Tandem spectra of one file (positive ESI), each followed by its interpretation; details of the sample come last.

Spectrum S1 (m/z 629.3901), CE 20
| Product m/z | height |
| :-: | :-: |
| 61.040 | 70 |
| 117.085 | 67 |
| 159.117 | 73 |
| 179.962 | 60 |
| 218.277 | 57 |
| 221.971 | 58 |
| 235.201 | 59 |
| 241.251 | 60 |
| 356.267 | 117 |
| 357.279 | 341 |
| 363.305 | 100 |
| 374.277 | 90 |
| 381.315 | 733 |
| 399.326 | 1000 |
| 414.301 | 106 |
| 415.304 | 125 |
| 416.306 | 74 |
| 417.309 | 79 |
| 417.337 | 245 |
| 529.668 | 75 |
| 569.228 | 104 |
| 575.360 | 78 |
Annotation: Ion C33H57O11+, likely [M+H]+ of C33H56O11; structure open. Likely class: Steroids and steroid derivatives.
Assigned peaks: 159.117: C12H15+; 357.279: C24H37O2+; 399.326: C27H43O2+; 417.337: C27H45O3+; 575.360: C33H51O8+ (loss of 3 H2O)

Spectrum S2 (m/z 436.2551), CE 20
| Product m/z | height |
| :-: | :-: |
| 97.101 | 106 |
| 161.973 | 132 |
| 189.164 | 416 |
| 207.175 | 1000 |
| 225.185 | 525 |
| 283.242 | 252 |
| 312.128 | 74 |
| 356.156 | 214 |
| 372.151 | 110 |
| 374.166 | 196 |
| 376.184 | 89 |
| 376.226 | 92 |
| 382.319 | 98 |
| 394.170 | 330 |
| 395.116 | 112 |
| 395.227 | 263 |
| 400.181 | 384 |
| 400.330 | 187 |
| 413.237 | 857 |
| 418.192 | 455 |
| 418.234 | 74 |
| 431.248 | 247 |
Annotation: Ion C20H38NO9+, likely [M+NH4]+ of C20H34O9; structure open.

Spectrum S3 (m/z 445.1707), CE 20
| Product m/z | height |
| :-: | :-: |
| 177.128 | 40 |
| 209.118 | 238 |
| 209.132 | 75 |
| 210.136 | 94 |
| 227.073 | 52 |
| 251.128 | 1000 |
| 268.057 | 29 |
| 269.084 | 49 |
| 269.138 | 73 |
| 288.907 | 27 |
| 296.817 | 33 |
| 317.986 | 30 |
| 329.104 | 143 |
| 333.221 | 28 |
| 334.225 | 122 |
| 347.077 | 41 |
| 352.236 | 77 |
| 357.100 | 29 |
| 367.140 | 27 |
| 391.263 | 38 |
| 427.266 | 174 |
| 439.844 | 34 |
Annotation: Tentative composition C20H29O11+. This scan alone may not settle the call.
Assigned peaks: 177.128: C12H17O+; 209.118: C12H17O3+; 209.132: C16H17+; 251.128: C14H19O4+; 347.077: C17H15O8+ (loss of C3H14O3)

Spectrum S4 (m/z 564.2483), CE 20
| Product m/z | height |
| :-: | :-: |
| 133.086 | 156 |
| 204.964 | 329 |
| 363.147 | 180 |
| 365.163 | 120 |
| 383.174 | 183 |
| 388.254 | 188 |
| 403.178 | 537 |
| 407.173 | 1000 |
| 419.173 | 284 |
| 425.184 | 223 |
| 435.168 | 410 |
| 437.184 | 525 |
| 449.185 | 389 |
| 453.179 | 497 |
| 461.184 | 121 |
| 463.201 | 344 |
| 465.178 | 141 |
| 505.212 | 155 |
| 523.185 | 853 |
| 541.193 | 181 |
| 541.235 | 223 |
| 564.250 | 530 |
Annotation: Low-mass fragments fit 133.086 C6H13O3+. Often a marker: 133.086 (polyethylene glycol unit); isomers are possible. No formula scored well. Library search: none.

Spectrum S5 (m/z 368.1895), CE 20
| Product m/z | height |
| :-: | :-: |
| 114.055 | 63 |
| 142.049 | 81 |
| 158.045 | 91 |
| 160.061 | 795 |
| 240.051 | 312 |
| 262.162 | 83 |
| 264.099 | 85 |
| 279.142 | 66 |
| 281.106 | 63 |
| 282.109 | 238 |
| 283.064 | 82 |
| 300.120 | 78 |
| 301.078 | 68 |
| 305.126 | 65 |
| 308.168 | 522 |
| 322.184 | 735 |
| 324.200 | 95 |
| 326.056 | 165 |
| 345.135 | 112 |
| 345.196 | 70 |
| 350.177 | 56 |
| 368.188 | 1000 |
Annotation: Ion C19H30NO4S+, likely [M+H]+ of C19H29NO4S; structure open. This scan alone may not settle the call.
Assigned peaks: 114.055: C5H8NO2+; 142.049: C6H8NO3+; 158.045: C6H8NO4+; 160.061: C6H10NO4+; 279.142: C16H23O2S+ (loss of C3H7NO2); 308.168: C17H26NO2S+ (loss of C2H4O2); 322.184: C18H28NO2S+ (loss of CH2O2); 324.200: C18H30NO2S+ (loss of CO2); 368.188: C19H30NO4S+ precursor

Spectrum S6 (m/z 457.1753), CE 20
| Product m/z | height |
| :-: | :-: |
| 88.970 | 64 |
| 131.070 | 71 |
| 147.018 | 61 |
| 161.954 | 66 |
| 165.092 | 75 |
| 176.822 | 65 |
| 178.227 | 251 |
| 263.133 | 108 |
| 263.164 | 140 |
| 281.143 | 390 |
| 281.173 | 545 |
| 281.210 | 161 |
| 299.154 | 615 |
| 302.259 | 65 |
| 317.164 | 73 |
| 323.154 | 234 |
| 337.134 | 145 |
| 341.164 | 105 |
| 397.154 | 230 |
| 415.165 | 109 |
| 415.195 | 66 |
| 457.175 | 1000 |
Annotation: Losses from the precursor: C2H2O to 415.165, C2H4O2 to 397.154, C6H8O6 to 281.143. Low-mass fragments fit 165.092 C10H13O2+, 131.070 C6H11O3+. No formula scored well. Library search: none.

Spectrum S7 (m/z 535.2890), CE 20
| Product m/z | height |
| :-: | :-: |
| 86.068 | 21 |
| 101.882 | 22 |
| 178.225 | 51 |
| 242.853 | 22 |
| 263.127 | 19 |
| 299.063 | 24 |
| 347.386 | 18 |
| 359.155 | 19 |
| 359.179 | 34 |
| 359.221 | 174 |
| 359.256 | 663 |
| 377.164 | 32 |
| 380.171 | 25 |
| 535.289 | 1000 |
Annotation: Ion C27H44NaO9+, likely [M+Na]+ of C27H44O9; structure open. This scan alone may not settle the call.
Assigned peaks: 359.221: C22H31O4+; 359.256: C21H36NaO3+; 535.289: C27H44NaO9+ precursor

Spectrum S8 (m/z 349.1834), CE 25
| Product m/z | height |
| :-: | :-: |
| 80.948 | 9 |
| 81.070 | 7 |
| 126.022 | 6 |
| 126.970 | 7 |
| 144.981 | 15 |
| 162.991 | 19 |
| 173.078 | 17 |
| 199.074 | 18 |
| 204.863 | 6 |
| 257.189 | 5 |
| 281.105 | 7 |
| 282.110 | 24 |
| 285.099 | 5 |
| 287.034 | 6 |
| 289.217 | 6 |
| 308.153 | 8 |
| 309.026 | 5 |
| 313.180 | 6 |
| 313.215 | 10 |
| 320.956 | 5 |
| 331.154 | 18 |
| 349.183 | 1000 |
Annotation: Tentative composition C14H30NaO8+. Another ion of the same compound would help confirm this.

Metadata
Species named by the depositors: Homo sapiens
Project: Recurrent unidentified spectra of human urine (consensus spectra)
